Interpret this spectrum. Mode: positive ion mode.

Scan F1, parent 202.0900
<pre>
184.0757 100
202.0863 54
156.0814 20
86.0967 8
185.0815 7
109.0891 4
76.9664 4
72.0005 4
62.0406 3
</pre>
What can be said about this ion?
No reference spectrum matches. No formula scored well. Small ions: 86.0967 C5H12N+. RT 53 s.

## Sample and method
Sample origin: Rattus norvegicus
MS platform: Q Exactive
Preparation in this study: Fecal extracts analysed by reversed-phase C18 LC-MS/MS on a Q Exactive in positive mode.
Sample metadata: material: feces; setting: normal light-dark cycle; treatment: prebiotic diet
Dataset: ONR Primary - Rat - fecal
Keywords: ONR, Stool, metabolomics, sleep, GNPS
